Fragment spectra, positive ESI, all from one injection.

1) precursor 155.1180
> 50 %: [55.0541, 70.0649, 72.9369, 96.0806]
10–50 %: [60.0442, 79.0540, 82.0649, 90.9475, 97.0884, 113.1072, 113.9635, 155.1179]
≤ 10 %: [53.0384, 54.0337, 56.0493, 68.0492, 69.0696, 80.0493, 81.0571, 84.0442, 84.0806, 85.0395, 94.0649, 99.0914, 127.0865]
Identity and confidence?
C8H15N2O+; most likely C8H14N2O as [M+H]+. No structure assigned. RT = 54 s.
Peak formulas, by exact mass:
  155.1179 C8H15N2O+ precursor
  127.0865 C6H11N2O+ loss of C2H4
  113.1072 C6H13N2+ loss of C2H2O
  96.0806 C6H10N+ loss of C2H5NO
  94.0649 C6H8N+ loss of C2H7NO
  85.0395 C3H5N2O+ loss of C5H10
  84.0806 C5H10N+ loss of C3H5NO
  82.0649 C5H8N+ loss of C3H7NO
  79.0540 C6H7+ loss of C2H8N2O
  70.0649 C4H8N+ loss of C4H7NO
  69.0696 C5H9+ loss of C3H6N2O
  68.0492 C4H6N+ loss of C4H9NO
  60.0442 C2H6NO+ loss of C6H9N
  56.0493 C3H6N+ loss of C5H9NO
  55.0541 C4H7+ loss of C4H8N2O
  53.0384 C4H5+ loss of C4H10N2O

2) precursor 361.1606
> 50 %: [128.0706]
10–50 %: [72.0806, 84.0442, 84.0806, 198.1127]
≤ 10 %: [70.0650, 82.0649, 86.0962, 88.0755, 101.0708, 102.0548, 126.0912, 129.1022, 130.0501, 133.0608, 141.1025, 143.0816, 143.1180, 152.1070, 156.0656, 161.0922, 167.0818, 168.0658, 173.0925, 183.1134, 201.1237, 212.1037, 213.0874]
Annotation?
Best ion formula, uncertain: C15H25N2O8+. Class: Carboxylic acids and derivatives. RT = 67 s.
Peak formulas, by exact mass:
  201.1237 C9H17N2O3+ loss of C6H8O5
  198.1127 C10H16NO3+ loss of C5H9NO5
  183.1134 C9H15N2O2+ loss of C6H10O6
  161.0922 C6H13N2O3+
  156.0656 C7H10NO3+
  141.1025 C7H13N2O+
  133.0608 C4H9N2O3+
  130.0501 C5H8NO3+
  129.1022 C6H13N2O+
  128.0706 C6H10NO2+
  126.0912 C7H12NO+
  101.0708 C4H9N2O+
  84.0806 C5H10N+
  84.0442 C4H6NO+
  82.0649 C5H8N+
  72.0806 C4H10N+
  70.0650 C4H8N+

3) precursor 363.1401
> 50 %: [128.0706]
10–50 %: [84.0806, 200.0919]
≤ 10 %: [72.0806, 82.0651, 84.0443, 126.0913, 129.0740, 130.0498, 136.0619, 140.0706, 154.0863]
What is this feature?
Best ion formula, uncertain: C14H23N2O9+. RT = 67 s.
Peak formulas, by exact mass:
  200.0919 C9H14NO4+ loss of C5H9NO5
  154.0863 C8H12NO2+
  128.0706 C6H10NO2+
  84.0806 C5H10N+
  84.0443 C4H6NO+
  82.0651 C5H8N+
  72.0806 C4H10N+

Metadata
Sample origin: Amycolatopsis japonicum
Acquired on: Orbitrap ID-X
Preparation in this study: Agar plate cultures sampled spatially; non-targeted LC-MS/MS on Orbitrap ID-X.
Genotype: EDDS gene deletion mutant
Setting: agar plate
Study: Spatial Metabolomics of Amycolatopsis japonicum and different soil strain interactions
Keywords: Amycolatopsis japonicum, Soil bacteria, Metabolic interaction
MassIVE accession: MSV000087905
